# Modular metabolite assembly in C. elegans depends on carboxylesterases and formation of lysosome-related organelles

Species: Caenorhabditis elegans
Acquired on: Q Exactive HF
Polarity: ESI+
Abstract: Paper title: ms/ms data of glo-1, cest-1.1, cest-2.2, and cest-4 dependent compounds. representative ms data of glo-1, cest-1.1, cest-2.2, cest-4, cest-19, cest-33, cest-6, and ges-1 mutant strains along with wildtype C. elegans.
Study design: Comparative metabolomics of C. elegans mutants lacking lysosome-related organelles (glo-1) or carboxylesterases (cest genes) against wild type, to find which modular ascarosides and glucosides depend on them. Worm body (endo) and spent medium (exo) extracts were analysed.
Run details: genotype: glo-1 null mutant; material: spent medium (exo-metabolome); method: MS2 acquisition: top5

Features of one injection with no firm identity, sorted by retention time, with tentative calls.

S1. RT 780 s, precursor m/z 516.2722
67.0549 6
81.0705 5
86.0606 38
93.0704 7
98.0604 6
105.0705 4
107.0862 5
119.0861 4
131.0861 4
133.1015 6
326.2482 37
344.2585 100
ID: Tentative composition C25H43NO8P+.

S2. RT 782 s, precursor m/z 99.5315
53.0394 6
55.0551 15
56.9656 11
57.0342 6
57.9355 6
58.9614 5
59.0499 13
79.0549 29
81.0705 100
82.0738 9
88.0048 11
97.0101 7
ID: No formula scored well. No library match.

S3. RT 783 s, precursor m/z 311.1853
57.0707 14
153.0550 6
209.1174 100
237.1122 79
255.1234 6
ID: Ion C17H27O5+, likely [M+H]+ of C17H26O5; structure open. Estimated probability 0.82.
Peak formulas, by exact mass: 255.1234: C13H19O5+ (loss of C4H8); 237.1122: C13H17O4+ (loss of C4H10O); 209.1174: C12H17O3+ (loss of C5H10O2); 153.0550: C8H9O3+ (loss of C9H18O2); 57.0707: C4H9+

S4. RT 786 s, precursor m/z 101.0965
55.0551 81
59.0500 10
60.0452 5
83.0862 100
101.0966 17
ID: Ion C6H13O+, likely [M+H]+ of C6H12O; structure open. Estimated probability 0.89.
Candidates for C6H12O [M+H]+, with the chance of each: Ethyl isopropyl ketone, CCC(=O)C(C)C (12%); Methyl isobutyl ketone, CC(=O)CC(C)C (3%); something else (85%)
Peak formulas, by exact mass: 101.0966: C6H13O+ precursor; 83.0862: C6H11+ (loss of H2O); 59.0500: C3H7O+ (loss of C3H6); 55.0551: C4H7+ (loss of C2H6O)

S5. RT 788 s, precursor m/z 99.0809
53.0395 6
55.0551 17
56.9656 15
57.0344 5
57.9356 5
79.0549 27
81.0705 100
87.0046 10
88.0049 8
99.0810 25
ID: Ion C6H11O+, likely [M+H]+ of C6H10O; structure open. Estimated probability 0.79.
Candidates for C6H10O [M+H]+, with the chance of each: Cyclohexanone, O=C1CCCCC1 (10%); something else (90%)
Peak formulas, by exact mass: 99.0810: C6H11O+ precursor; 81.0705: C6H9+ (loss of H2O); 57.0344: C3H5O+ (loss of C3H6); 55.0551: C4H7+ (loss of C2H4O); 53.0395: C4H5+ (loss of C2H6O)

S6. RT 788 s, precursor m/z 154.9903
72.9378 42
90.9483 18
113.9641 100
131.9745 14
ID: Reads as inorganic or metal-containing ion. Estimated probability 0.80.

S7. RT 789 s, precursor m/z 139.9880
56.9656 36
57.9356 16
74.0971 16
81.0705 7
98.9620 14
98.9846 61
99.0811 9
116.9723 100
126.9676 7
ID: Reads as inorganic or metal-containing ion. Estimated probability 0.80.

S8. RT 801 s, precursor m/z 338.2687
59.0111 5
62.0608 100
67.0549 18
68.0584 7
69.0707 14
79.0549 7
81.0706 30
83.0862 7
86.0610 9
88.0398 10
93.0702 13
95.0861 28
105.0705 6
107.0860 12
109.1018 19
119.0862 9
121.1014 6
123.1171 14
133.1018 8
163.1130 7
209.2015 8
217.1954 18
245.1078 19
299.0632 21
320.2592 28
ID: A weak lead: NAE 18:3;O, C20H35NO3, [M+H]+. Estimated probability 0.80.
Peak formulas, by exact mass: 320.2592: C20H34NO2+ (loss of H2O); 217.1954: C16H25+ (loss of C4H11NO3); 163.1130: C11H15O+ (loss of C9H21NO2); 133.1018: C10H13+; 123.1171: C9H15+; 121.1014: C9H13+; 119.0862: C9H11+; 109.1018: C8H13+; 107.0860: C8H11+; 105.0705: C8H9+; 95.0861: C7H11+; 93.0702: C7H9+; 88.0398: C3H6NO2+; 86.0610: C4H8NO+; 83.0862: C6H11+; 81.0706: C6H9+; 79.0549: C6H7+; 69.0707: C5H9+; 67.0549: C5H7+; 62.0608: C2H8NO+

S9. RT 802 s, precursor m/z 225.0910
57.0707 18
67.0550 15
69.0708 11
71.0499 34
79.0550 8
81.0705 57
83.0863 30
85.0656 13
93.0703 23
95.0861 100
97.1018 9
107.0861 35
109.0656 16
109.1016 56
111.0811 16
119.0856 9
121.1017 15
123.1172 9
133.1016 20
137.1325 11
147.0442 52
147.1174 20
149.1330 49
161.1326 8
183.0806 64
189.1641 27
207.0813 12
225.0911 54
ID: The ion is C15H13O2+.

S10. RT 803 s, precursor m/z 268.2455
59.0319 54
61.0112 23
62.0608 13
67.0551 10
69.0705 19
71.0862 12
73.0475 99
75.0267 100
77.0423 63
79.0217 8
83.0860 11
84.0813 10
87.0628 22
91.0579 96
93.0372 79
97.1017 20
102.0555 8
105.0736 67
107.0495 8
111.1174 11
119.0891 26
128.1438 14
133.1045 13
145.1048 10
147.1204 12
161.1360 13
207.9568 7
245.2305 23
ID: Fragments with one fitting formula: 62.0608 C2H8NO+. No formula scored well. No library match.

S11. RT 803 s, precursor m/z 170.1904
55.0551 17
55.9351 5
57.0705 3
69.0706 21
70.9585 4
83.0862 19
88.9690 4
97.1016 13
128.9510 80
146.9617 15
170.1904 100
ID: The ion is C11H24N+.

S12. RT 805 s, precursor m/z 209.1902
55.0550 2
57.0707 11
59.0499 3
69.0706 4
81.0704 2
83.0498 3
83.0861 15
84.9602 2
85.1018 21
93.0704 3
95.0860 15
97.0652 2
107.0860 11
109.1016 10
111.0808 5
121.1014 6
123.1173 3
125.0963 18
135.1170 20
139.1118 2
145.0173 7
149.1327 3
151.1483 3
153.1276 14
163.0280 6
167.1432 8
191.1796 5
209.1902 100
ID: The ion is C14H25O+. Estimated probability 1.00.
Candidates for C14H26O2 [M+H-H2O]+, with the chance of each: 2,4,7,9-Tetramethyl-5-decyne-4,7-diol, CC(C)CC(C)(O)C#CC(C)(O)CC(C)C (30%); something else (70%)
Peak formulas, by exact mass: 209.1902: C14H25O+ precursor; 191.1796: C14H23+ (loss of H2O); 167.1432: C11H19O+ (loss of C3H6); 153.1276: C10H17O+ (loss of C4H8); 151.1483: C11H19+ (loss of C3H6O); 149.1327: C11H17+ (loss of C3H8O); 139.1118: C9H15O+ (loss of C5H10); 135.1170: C10H15+ (loss of C4H10O); 125.0963: C8H13O+ (loss of C6H12); 123.1173: C9H15+ (loss of C5H10O); 121.1014: C9H13+ (loss of C5H12O); 111.0808: C7H11O+ (loss of C7H14); 109.1016: C8H13+ (loss of C6H12O); 107.0860: C8H11+ (loss of C6H14O); 97.0652: C6H9O+ (loss of C8H16); 95.0860: C7H11+ (loss of C7H14O); 93.0704: C7H9+ (loss of C7H16O); 85.1018: C6H13+ (loss of C8H12O); 83.0861: C6H11+ (loss of C8H14O); 83.0498: C5H7O+ (loss of C9H18); 81.0704: C6H9+ (loss of C8H16O); 69.0706: C5H9+ (loss of C9H16O); 59.0499: C3H7O+ (loss of C11H18); 57.0707: C4H9+ (loss of C10H16O); 55.0550: C4H7+ (loss of C10H18O)

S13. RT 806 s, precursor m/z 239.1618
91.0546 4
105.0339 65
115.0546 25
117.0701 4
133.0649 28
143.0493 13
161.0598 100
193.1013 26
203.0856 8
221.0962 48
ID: No formula scored well. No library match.

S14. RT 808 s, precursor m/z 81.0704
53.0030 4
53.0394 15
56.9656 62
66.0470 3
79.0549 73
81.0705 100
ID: Mass differences fit C2H4 to 53.0394. Fragments with one fitting formula: 79.0549 C6H7+. No formula scored well. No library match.

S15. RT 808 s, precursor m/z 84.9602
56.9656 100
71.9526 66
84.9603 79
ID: Reads as inorganic or metal-containing ion. Estimated probability 0.80.

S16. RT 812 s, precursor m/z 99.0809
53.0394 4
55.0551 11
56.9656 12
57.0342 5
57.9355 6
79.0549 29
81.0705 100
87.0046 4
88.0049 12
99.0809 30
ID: Ion C6H11O+, likely [M+H]+ of C6H10O; structure open. Estimated probability 0.79.
Candidates for C6H10O [M+H]+, with the chance of each: Cyclohexanone, O=C1CCCCC1 (10%); something else (90%)
Peak formulas, by exact mass: 99.0809: C6H11O+ precursor; 81.0705: C6H9+ (loss of H2O); 57.0342: C3H5O+ (loss of C3H6); 55.0551: C4H7+ (loss of C2H4O); 53.0394: C4H5+ (loss of C2H6O)

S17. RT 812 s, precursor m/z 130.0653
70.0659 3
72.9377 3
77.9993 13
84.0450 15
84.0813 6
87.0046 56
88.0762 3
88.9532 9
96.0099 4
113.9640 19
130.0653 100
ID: Tentative composition C9H8N+. The call may need more than this one scan. Some main peaks are unassigned, so the spectrum may be mixed.

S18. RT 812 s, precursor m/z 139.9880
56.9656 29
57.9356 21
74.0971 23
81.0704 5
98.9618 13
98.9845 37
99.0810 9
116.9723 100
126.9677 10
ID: Reads as inorganic or metal-containing ion. Estimated probability 0.80.

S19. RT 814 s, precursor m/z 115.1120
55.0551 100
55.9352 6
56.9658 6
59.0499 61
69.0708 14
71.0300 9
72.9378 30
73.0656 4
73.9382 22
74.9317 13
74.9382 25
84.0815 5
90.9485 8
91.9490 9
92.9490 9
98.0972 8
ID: Ion C7H15O+, likely [M+H]+ of C7H14O; structure open. Estimated probability 0.84.
Candidates for C7H14O [M+H]+, with the chance of each: 5-Methyl-2-hexanone, CC(=O)CCC(C)C (20%); Heptanal, CCCCCCC=O (9%); 4-methyl-2-hexanone, CCC(C)CC(C)=O (6%); 3-Heptanone, CCCCC(=O)CC (5%); 5-Methylhexan-3-one, CCC(=O)CC(C)C (3%); something else (57%)
Peak formulas, by exact mass: 73.0656: C4H9O+ (loss of C3H6); 69.0708: C5H9+ (loss of C2H6O); 59.0499: C3H7O+ (loss of C4H8); 55.0551: C4H7+ (loss of C3H8O)
